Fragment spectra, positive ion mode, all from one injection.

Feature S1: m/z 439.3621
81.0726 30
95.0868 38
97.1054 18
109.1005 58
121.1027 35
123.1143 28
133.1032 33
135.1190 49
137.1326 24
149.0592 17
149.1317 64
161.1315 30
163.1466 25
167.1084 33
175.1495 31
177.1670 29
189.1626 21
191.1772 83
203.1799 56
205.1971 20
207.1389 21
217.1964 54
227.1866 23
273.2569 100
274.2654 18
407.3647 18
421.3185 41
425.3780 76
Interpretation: Composition C30H47O2+; not identified further. A better scan would help confirm this. tR 1033 s.
Peak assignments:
95.0868 = C7H11+
109.1005 = C8H13+
137.1326 = C10H17+
149.0592 = C9H9O2+
161.1315 = C12H17+
163.1466 = C12H19+
175.1495 = C13H19+
189.1626 = C14H21+
191.1772 = C14H23+
203.1799 = C15H23+
205.1971 = C15H25+
207.1389 = C13H19O2+
217.1964 = C16H25+
273.2569 = C20H33+ (loss of C10H14O2)

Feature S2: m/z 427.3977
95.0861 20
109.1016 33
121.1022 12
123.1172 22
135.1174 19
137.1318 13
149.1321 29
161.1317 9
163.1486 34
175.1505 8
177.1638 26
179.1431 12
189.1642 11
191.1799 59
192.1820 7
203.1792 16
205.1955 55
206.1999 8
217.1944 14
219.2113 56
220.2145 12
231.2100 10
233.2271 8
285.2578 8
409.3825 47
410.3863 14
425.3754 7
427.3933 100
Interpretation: Ion formula probably C30H51O+. A better scan would help confirm this. tR 1033 s.
Peak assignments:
95.0861 = C7H11+
109.1016 = C8H13+
123.1172 = C9H15+
135.1174 = C10H15+
137.1318 = C10H17+
161.1317 = C12H17+
163.1486 = C12H19+
177.1638 = C13H21+
179.1431 = C12H19O+
189.1642 = C14H21+
191.1799 = C14H23+
203.1792 = C15H23+
205.1955 = C15H25+
217.1944 = C16H25+
219.2113 = C16H27+
231.2100 = C17H27+ (loss of C13H24O)
233.2271 = C17H29+ (loss of C13H22O)
285.2578 = C21H33+ (loss of C9H18O)
409.3825 = C30H49+ (loss of H2O)
427.3933 = C30H51O+ precursor

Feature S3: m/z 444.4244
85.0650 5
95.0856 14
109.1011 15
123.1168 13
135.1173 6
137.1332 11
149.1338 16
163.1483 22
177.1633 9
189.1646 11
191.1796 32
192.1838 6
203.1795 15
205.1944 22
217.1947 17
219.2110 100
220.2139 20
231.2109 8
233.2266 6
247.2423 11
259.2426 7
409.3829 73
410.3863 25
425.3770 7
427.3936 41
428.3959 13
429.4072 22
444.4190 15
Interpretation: Likely formula C30H50O ([M+NH4]+, ion C30H54NO+). A better scan would help confirm this. tR 1034 s.
Peak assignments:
85.0650 = C5H9O+
95.0856 = C7H11+
109.1011 = C8H13+
123.1168 = C9H15+
135.1173 = C10H15+
137.1332 = C10H17+
163.1483 = C12H19+
177.1633 = C13H21+
189.1646 = C14H21+
191.1796 = C14H23+
203.1795 = C15H23+
205.1944 = C15H25+
217.1947 = C16H25+
219.2110 = C16H27+
231.2109 = C17H27+
233.2266 = C17H29+
247.2423 = C18H31+ (loss of C12H23NO)
259.2426 = C19H31+ (loss of C11H23NO)
409.3829 = C30H49+ (loss of H2O + NH3)
427.3936 = C30H51O+ (loss of NH3)
444.4190 = C30H54NO+ precursor

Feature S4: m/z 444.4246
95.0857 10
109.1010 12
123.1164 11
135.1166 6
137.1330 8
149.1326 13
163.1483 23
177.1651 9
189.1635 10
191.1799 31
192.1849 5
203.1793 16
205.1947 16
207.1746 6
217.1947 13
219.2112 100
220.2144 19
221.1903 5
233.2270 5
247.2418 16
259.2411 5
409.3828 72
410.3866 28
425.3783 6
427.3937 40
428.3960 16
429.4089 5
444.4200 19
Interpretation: Likely formula C30H50O ([M+NH4]+, ion C30H54NO+). A better scan would help confirm this. tR 1035 s.
Peak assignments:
95.0857 = C7H11+
109.1010 = C8H13+
123.1164 = C9H15+
135.1166 = C10H15+
137.1330 = C10H17+
163.1483 = C12H19+
177.1651 = C13H21+
189.1635 = C14H21+
191.1799 = C14H23+
203.1793 = C15H23+
205.1947 = C15H25+
207.1746 = C14H23O+
217.1947 = C16H25+
219.2112 = C16H27+
221.1903 = C15H25O+
233.2270 = C17H29+
247.2418 = C18H31+ (loss of C12H23NO)
259.2411 = C19H31+ (loss of C11H23NO)
409.3828 = C30H49+ (loss of H2O + NH3)
427.3937 = C30H51O+ (loss of NH3)
444.4200 = C30H54NO+ precursor

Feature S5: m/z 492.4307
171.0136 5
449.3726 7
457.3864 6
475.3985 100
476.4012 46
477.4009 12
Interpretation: Ranked ion formulas (unconfirmed): C27H58NO6+, score 0.30. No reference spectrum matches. tR 1035 s.

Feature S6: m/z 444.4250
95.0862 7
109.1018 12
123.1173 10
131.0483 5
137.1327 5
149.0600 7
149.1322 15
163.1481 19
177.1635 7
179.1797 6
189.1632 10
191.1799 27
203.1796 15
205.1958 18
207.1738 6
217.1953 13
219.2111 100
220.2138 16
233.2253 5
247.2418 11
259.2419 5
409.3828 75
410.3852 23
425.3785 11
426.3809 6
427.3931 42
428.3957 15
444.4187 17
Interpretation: Likely formula C30H50O ([M+NH4]+, ion C30H54NO+). A better scan would help confirm this. tR 1036 s.
Peak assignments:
95.0862 = C7H11+
109.1018 = C8H13+
123.1173 = C9H15+
131.0483 = C9H7O+
137.1327 = C10H17+
163.1481 = C12H19+
177.1635 = C13H21+
179.1797 = C13H23+
189.1632 = C14H21+
191.1799 = C14H23+
203.1796 = C15H23+
205.1958 = C15H25+
207.1738 = C14H23O+
217.1953 = C16H25+
219.2111 = C16H27+
233.2253 = C17H29+
247.2418 = C18H31+ (loss of C12H23NO)
259.2419 = C19H31+ (loss of C11H23NO)
409.3828 = C30H49+ (loss of H2O + NH3)
427.3931 = C30H51O+ (loss of NH3)
444.4187 = C30H54NO+ precursor

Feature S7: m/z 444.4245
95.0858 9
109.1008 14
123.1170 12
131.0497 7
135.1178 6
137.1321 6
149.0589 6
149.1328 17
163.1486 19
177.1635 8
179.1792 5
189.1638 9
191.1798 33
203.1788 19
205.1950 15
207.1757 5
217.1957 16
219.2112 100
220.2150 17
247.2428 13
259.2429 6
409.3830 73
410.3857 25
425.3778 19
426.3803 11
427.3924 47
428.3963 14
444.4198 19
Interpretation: Likely formula C30H50O ([M+NH4]+, ion C30H54NO+). A better scan would help confirm this. tR 1037 s.
Peak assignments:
95.0858 = C7H11+
109.1008 = C8H13+
123.1170 = C9H15+
131.0497 = C9H7O+
135.1178 = C10H15+
137.1321 = C10H17+
163.1486 = C12H19+
177.1635 = C13H21+
179.1792 = C13H23+
189.1638 = C14H21+
191.1798 = C14H23+
203.1788 = C15H23+
205.1950 = C15H25+
207.1757 = C14H23O+
217.1957 = C16H25+
219.2112 = C16H27+
247.2428 = C18H31+ (loss of C12H23NO)
259.2429 = C19H31+ (loss of C11H23NO)
409.3830 = C30H49+ (loss of H2O + NH3)
427.3924 = C30H51O+ (loss of NH3)
444.4198 = C30H54NO+ precursor

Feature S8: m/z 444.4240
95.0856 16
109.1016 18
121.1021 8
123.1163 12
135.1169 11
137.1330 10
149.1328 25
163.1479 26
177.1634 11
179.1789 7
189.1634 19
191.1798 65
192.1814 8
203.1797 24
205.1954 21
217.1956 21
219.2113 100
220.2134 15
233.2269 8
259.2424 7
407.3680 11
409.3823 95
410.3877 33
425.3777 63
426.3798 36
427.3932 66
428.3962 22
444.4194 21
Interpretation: Likely formula C30H50O ([M+NH4]+, ion C30H54NO+). A better scan would help confirm this. tR 1038 s.
Peak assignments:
95.0856 = C7H11+
109.1016 = C8H13+
123.1163 = C9H15+
135.1169 = C10H15+
137.1330 = C10H17+
163.1479 = C12H19+
177.1634 = C13H21+
179.1789 = C13H23+
189.1634 = C14H21+
191.1798 = C14H23+
203.1797 = C15H23+
205.1954 = C15H25+
217.1956 = C16H25+
219.2113 = C16H27+
233.2269 = C17H29+
259.2424 = C19H31+ (loss of C11H23NO)
409.3823 = C30H49+ (loss of H2O + NH3)
427.3932 = C30H51O+ (loss of NH3)
444.4194 = C30H54NO+ precursor

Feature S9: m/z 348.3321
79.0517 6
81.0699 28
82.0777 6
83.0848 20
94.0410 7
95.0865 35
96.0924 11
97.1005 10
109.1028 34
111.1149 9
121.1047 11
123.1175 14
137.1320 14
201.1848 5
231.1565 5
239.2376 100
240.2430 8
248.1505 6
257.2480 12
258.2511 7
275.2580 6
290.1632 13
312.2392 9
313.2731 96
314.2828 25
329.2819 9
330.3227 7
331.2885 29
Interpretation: Low-mass fragments fit 123.1175 C9H15+, 111.1149 C8H15+, 109.1028 C8H13+, 97.1005 C7H13+, 95.0865 C7H11+, 83.0848 C6H11+. Formula: undetermined. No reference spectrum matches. tR 1039 s.

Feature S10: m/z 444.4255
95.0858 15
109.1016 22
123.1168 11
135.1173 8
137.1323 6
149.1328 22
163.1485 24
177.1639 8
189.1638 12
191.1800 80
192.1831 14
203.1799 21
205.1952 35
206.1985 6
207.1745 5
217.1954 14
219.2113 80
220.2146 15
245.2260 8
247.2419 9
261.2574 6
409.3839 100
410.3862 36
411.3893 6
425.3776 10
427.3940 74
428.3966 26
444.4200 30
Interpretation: Low-mass fragments fit 163.1485 C12H19+, 135.1173 C10H15+, 109.1016 C8H13+, 95.0858 C7H11+. Formula: undetermined. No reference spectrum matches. tR 1041 s.

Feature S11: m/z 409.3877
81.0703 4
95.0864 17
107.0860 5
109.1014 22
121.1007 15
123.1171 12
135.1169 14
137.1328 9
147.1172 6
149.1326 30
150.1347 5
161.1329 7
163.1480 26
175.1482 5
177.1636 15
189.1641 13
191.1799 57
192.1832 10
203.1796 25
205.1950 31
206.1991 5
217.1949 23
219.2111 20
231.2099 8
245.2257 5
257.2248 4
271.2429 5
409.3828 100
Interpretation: Ion formula probably C30H49+. A better scan would help confirm this. tR 1041 s.
Peak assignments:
81.0703 = C6H9+
95.0864 = C7H11+
107.0860 = C8H11+
109.1014 = C8H13+
123.1171 = C9H15+
135.1169 = C10H15+
137.1328 = C10H17+
147.1172 = C11H15+
161.1329 = C12H17+
163.1480 = C12H19+
175.1482 = C13H19+
177.1636 = C13H21+
189.1641 = C14H21+
191.1799 = C14H23+
203.1796 = C15H23+
205.1950 = C15H25+
217.1949 = C16H25+ (loss of C14H24)
219.2111 = C16H27+ (loss of C14H22)
231.2099 = C17H27+ (loss of C13H22)
245.2257 = C18H29+ (loss of C12H20)
257.2248 = C19H29+ (loss of C11H20)
271.2429 = C20H31+ (loss of C10H18)
409.3828 = C30H49+ precursor

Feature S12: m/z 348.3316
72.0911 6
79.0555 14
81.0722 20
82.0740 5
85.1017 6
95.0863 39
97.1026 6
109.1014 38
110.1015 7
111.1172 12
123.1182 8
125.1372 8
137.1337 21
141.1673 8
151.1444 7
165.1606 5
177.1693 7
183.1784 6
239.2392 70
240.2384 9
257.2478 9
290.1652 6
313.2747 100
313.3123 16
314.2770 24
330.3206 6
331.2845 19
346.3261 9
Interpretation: Low-mass fragments fit 137.1337 C10H17+, 123.1182 C9H15+, 111.1172 C8H15+, 97.1026 C7H13+, 95.0863 C7H11+, 85.1017 C6H13+, 79.0555 C6H7+. Formula: undetermined. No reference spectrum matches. tR 1042 s.

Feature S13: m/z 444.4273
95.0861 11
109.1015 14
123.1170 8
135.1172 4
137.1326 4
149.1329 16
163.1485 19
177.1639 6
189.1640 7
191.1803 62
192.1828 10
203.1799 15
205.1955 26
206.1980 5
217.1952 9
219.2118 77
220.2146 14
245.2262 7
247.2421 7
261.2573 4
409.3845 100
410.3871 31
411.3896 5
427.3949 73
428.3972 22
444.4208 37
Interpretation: Low-mass fragments fit 163.1485 C12H19+, 109.1015 C8H13+, 95.0861 C7H11+. Formula: undetermined. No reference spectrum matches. tR 1042 s.

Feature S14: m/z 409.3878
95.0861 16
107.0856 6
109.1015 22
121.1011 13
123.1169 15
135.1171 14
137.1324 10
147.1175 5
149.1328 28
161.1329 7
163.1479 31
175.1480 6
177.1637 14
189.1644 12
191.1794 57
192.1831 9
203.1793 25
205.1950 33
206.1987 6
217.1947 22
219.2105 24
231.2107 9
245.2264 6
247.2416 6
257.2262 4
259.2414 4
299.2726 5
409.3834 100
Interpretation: Ion formula probably C30H49+. A better scan would help confirm this. tR 1042 s.
Peak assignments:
95.0861 = C7H11+
107.0856 = C8H11+
109.1015 = C8H13+
123.1169 = C9H15+
135.1171 = C10H15+
137.1324 = C10H17+
147.1175 = C11H15+
161.1329 = C12H17+
163.1479 = C12H19+
175.1480 = C13H19+
177.1637 = C13H21+
189.1644 = C14H21+
191.1794 = C14H23+
203.1793 = C15H23+
205.1950 = C15H25+
217.1947 = C16H25+ (loss of C14H24)
219.2105 = C16H27+ (loss of C14H22)
231.2107 = C17H27+ (loss of C13H22)
245.2264 = C18H29+ (loss of C12H20)
247.2416 = C18H31+ (loss of C12H18)
257.2262 = C19H29+ (loss of C11H20)
259.2414 = C19H31+ (loss of C11H18)
299.2726 = C22H35+ (loss of C8H14)
409.3834 = C30H49+ precursor

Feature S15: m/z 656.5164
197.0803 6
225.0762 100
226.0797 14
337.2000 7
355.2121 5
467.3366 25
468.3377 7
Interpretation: Ion formula probably C37H70NO8+. A better scan would help confirm this. tR 1043 s.
Peak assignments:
197.0803 = C10H13O4+
225.0762 = C11H13O5+
337.2000 = C19H29O5+
355.2121 = C19H31O6+
467.3366 = C27H47O6+ (loss of C10H23NO2)

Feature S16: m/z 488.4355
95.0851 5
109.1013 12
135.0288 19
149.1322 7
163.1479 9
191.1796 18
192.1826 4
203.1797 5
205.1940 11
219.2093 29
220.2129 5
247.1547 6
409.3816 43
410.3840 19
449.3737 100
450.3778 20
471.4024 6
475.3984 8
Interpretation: Likely formula C28H54O5 ([M+NH4]+, ion C28H58NO5+). Much of the strong signal is not assigned to this ion. tR 1044 s.

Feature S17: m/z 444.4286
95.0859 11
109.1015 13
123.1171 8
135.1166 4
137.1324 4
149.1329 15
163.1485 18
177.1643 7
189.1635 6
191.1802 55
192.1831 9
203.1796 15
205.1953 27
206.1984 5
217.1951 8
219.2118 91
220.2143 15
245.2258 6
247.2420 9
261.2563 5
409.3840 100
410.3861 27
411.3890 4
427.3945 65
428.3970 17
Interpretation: Low-mass fragments fit 163.1485 C12H19+, 123.1171 C9H15+, 109.1015 C8H13+, 95.0859 C7H11+. Formula: undetermined. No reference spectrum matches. tR 1046 s.

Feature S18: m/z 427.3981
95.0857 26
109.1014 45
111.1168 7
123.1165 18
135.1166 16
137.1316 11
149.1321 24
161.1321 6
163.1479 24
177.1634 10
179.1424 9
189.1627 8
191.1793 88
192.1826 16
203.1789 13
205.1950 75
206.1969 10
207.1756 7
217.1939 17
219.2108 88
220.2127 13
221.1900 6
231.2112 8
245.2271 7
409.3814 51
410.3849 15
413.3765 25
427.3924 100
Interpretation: Likely formula C30H50O ([M+H]+, ion C30H51O+). A better scan would help confirm this. tR 1047 s.
Peak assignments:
95.0857 = C7H11+
109.1014 = C8H13+
111.1168 = C8H15+
123.1165 = C9H15+
135.1166 = C10H15+
137.1316 = C10H17+
161.1321 = C12H17+
163.1479 = C12H19+
177.1634 = C13H21+
179.1424 = C12H19O+
189.1627 = C14H21+
191.1793 = C14H23+
203.1789 = C15H23+
205.1950 = C15H25+
207.1756 = C14H23O+
217.1939 = C16H25+
219.2108 = C16H27+
221.1900 = C15H25O+
231.2112 = C17H27+ (loss of C13H24O)
245.2271 = C18H29+ (loss of C12H22O)
409.3814 = C30H49+ (loss of H2O)
413.3765 = C29H49O+ (loss of CH2)
427.3924 = C30H51O+ precursor

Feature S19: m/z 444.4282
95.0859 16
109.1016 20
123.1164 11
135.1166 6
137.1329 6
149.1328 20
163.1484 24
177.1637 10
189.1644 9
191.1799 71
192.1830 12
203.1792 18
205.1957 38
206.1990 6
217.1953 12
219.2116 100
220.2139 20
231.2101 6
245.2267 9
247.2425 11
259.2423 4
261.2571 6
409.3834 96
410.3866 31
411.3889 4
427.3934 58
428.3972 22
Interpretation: Low-mass fragments fit 163.1484 C12H19+, 137.1329 C10H17+, 109.1016 C8H13+, 95.0859 C7H11+. Formula: undetermined. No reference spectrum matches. tR 1047 s.

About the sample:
Source given for the study: eudicotyledons
Instrument: Maxis II q-TOF
Preparation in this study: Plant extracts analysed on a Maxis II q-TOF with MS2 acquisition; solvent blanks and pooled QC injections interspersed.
This injection: material: stem
Dataset: Various plant parts
Tags: Euphorbia, LC-MS
Repository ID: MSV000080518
